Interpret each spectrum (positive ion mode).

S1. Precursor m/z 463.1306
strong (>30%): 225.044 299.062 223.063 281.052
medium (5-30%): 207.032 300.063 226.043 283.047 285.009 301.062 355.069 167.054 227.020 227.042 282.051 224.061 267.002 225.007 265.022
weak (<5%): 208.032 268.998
Formula: undetermined. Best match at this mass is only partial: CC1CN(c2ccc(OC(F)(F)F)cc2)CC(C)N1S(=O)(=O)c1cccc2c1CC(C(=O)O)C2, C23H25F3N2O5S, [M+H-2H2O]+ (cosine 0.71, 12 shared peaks). Retention 6.5 min.

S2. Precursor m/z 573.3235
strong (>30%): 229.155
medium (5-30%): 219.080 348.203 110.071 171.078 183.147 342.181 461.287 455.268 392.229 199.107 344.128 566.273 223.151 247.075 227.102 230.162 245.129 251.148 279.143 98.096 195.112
Tentative composition C25H45N6O9+. Estimated probability 0.51. Retention 5.5 min.
Annotated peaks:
98.096: C6H12N+
110.071: C5H8N3+
195.112: C10H15N2O2+
199.107: C9H15N2O3+
219.080: C16H11O+
229.155: C11H21N2O3+
245.129: C14H17N2O2+
455.268: C18H39N4O9+ loss of C7H6N2

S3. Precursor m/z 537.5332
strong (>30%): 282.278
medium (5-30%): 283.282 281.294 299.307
Tentatively N-[2-(hexadecanoylamino)ethyl]hexadecanamide, CCCCCCCCCCCCCCCC(=O)NCCNC(=O)CCCCCCCCCCCCCCC or a related isomer (C34H68N2O2, [M+H]+). Likely class: Fatty Acyls. Estimated probability 0.67. Retention 6.4 min.
Structure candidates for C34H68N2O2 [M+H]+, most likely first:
N-[2-(hexadecanoylamino)ethyl]hexadecanamide, CCCCCCCCCCCCCCCC(=O)NCCNC(=O)CCCCCCCCCCCCCCC 67%
none of these 33%
Annotated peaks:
281.294: C18H37N2+
282.278: C18H36NO+
299.307: C18H39N2O+

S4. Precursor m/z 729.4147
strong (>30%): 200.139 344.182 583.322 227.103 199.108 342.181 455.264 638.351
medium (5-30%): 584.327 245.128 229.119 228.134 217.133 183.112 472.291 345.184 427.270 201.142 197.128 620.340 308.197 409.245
Precursor loses C3H9NO2 to 638.351. Formula: undetermined. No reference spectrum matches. Retention 5.8 min.

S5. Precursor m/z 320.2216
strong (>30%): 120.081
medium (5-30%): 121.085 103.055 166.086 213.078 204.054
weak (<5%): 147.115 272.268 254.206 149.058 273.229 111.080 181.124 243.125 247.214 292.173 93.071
[M+H]+ of C19H29NO3, probably Phe-C10:0, CCCCCCCCCC(=O)NC(Cc1ccccc1)C(=O)O. Likely class: Carboxylic acids and derivatives. A better scan would help confirm this. Estimated probability 0.72. Retention 6.3 min.
Structure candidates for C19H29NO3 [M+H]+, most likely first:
Phe-C10:0, CCCCCCCCCC(=O)NC(Cc1ccccc1)C(=O)O 72%
none of these 28%
Annotated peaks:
111.080: C7H11O+
120.081: C8H10N+ phenylalanine immonium
147.115: C11H15+ loss of C8H15NO3
149.058: C9H9O2+ from *C(Cc1ccccc1)C(=O)O
166.086: C9H12NO2+ from *NC(Cc1ccccc1)C(=O)O

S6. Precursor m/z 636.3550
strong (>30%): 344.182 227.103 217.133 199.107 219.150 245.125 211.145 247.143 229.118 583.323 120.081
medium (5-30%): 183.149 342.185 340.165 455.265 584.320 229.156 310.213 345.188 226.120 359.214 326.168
Fragments with one fitting formula: 120.081 C8H10N+. Formula: undetermined. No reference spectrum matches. Retention 5.7 min.

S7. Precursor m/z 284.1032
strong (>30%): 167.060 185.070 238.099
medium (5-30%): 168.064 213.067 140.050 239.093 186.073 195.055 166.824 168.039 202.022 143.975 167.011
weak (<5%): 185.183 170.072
[M+H]+ of C15H13N3O3; best candidate, uncertain: 2-(9H-pyrido[3,4-b]indole-3-carbonylamino)propanoic acid, CC(NC(=O)c1cc2c(cn1)[nH]c1ccccc12)C(=O)O. Likely class: Indoles and derivatives. Estimated probability 0.51. Retention 6.0 min.
Structure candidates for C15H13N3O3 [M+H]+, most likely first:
2-(9H-pyrido[3,4-b]indole-3-carbonylamino)propanoic acid, CC(NC(=O)c1cc2c(cn1)[nH]c1ccccc12)C(=O)O 51%
CC(NC(=O)c1nccc2c1[nH]c1ccccc12)C(=O)O (in silico) 8%
none of these 41%
Annotated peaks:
140.050: C10H6N+ loss of C5H8N2O3
167.060: C11H7N2+ loss of C4H7NO3
168.039: C6H6N3O3+ loss of C9H8
185.070: C11H9N2O+ loss of C4H5NO2
195.055: C12H7N2O+ loss of C3H7NO2

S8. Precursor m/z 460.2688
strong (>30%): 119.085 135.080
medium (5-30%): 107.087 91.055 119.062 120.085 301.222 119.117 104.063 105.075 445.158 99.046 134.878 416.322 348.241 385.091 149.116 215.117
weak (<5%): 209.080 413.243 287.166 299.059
Ion formula C26H38NO6+; adduct and structure open. A better scan would help confirm this. Estimated probability 0.96. Retention 6.2 min.
Annotated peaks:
119.085: C9H11+
135.080: C9H11O+
149.116: C7H17O3+
209.080: C11H13O4+

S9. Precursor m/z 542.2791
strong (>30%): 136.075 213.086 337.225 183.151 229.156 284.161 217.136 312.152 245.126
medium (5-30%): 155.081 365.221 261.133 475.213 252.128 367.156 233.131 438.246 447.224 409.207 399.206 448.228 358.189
Formula: undetermined. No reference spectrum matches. Retention 5.9 min.

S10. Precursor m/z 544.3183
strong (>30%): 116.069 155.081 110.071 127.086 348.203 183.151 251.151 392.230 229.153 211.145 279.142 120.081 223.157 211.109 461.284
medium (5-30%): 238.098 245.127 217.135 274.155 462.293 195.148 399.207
Fragments with one fitting formula: 120.081 C8H10N+, 116.069 C5H10NO2+. Formula: undetermined. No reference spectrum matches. Retention 5.3 min.

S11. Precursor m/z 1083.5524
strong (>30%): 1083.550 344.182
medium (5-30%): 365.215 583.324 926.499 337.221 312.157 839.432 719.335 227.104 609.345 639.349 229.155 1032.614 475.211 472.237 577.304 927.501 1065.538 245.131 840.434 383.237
Precursor loses H2O to 1065.538. Formula: undetermined. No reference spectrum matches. Retention 6.0 min.

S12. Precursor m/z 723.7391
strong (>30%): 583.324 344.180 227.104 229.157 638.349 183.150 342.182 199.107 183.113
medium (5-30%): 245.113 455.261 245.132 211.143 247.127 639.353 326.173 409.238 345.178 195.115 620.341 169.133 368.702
Formula: undetermined. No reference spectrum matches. Retention 5.9 min.

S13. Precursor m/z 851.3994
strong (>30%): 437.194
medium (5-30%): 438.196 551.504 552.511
Tentative composition C48H60NaO12+. A better scan would help confirm this. Estimated probability 0.77. Retention 6.2 min.

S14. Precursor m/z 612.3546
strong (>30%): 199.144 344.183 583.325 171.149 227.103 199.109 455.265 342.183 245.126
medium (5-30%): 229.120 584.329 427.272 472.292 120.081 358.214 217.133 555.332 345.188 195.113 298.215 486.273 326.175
Fragments with one fitting formula: 120.081 C8H10N+. Formula: undetermined. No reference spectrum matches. Retention 5.3 min.

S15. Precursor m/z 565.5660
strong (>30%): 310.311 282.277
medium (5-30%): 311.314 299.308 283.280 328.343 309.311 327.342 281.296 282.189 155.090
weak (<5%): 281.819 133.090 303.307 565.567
Likely N-[2-(hexadecanoylamino)ethyl]octadecanamide, CCCCCCCCCCCCCCCCCC(=O)NCCNC(=O)CCCCCCCCCCCCCCC or a close isomer (C36H72N2O2, [M+H]+). A better scan would help confirm this. Estimated probability 0.73. Retention 6.5 min.
Structure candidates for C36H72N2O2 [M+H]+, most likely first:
N-[2-(hexadecanoylamino)ethyl]octadecanamide, CCCCCCCCCCCCCCCCCC(=O)NCCNC(=O)CCCCCCCCCCCCCCC 73%
none of these 27%
Annotated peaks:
282.277: C18H36NO+
309.311: C21H41O+
310.311: C20H40NO+
565.567: C36H73N2O2+ (precursor)

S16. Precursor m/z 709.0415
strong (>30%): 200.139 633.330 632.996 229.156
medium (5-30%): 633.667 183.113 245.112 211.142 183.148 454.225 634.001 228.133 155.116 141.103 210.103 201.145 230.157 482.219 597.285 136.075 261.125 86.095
Fragments with one fitting formula: 141.103 C7H13N2O+, 86.095 C5H12N+. Formula: undetermined. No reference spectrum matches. Retention 5.7 min.

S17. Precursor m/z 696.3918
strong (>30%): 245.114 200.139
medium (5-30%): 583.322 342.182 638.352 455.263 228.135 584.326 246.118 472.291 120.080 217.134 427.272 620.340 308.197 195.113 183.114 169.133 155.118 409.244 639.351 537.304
Fragments with one fitting formula: 120.080 C8H10N+. Formula: undetermined. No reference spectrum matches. Retention 5.6 min.

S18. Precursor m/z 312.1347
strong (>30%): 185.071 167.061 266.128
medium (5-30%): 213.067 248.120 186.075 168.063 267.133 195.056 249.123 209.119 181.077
[M+H]+ of C17H17N3O3; best candidate, uncertain: CC(C)C(NC(=O)c1cc2c(cn1)[nH]c1ccccc12)C(=O)O. Estimated probability 0.58. Retention 6.1 min.
Structure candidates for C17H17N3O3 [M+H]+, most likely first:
CC(C)C(NC(=O)c1cc2c(cn1)[nH]c1ccccc12)C(=O)O 58%
CC(C)C(NC(=O)c1nccc2c1[nH]c1ccccc12)C(=O)O (in silico) 5%
none of these 37%
Annotated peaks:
167.061: C11H7N2+ loss of C6H11NO3
181.077: C12H9N2+ loss of C5H9NO3
185.071: C11H9N2O+ loss of C6H9NO2
195.056: C12H7N2O+ loss of C5H11NO2
266.128: C16H16N3O+ loss of CH2O2

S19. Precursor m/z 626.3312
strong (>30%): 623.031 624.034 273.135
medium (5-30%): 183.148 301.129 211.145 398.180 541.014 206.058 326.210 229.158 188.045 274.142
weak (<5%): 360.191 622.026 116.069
Ion C31H44N7O7+, likely [M+H]+ of C31H43N7O7; structure open. Much of the strong signal is not assigned to this ion. Retention 6.0 min.

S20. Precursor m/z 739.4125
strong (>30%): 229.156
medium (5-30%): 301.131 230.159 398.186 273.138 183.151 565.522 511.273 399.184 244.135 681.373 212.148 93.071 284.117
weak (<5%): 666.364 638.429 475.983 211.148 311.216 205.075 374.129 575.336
Ion C37H55N8O8+, likely [M+H]+ of C37H54N8O8; structure open. A better scan would help confirm this. Estimated probability 0.76. Retention 6.1 min.
Annotated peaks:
205.075: C14H9N2+
211.148: C16H19+
681.373: C34H49N8O7+ loss of C3H6O

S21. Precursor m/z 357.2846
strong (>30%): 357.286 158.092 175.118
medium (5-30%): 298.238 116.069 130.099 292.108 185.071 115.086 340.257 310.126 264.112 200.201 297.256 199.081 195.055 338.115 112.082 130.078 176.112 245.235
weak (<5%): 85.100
Likely Arg-C12:0, CCCCCCCCCCCC(=O)NC(CCCNC(=N)N)C(=O)O or a close isomer (C18H36N4O3, [M+H]+). Likely class: Carboxylic acids and derivatives. Estimated probability 0.79. Retention 6.0 min.
Structure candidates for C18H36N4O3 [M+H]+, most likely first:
Arg-C12:0, CCCCCCCCCCCC(=O)NC(CCCNC(=N)N)C(=O)O 18%
none of these 82%
Annotated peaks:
85.100: C6H13+
115.086: C5H11N2O+
158.092: C6H12N3O2+ loss of C12H25NO
175.118: C6H15N4O2+ loss of C12H22O
200.201: C12H26NO+ loss of C6H11N3O2
298.238: C17H32NO3+ loss of CH5N3
340.257: C18H34N3O3+ loss of NH3
357.286: C18H37N4O3+ (precursor)

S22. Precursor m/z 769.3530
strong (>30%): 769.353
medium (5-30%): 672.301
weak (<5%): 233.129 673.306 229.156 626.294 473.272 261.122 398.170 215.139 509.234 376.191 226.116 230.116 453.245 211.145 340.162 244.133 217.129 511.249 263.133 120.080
Ion C39H50N6NaO9+, likely [M+Na]+ of C39H50N6O9; structure open. Likely class: Polypeptides. Another ion of the same compound would help confirm this. Estimated probability 0.90. Retention 5.3 min.
Annotated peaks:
120.080: C8H10N+
244.133: C15H18NO2+
769.353: C39H50N6NaO9+ (precursor)

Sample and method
Source: Staphylococcus aureus
Instrument: impact
Sample metadata: strain: LAC; medium: CA-MHB; time: 2.0 h; method: positive polarity, MS2
Study: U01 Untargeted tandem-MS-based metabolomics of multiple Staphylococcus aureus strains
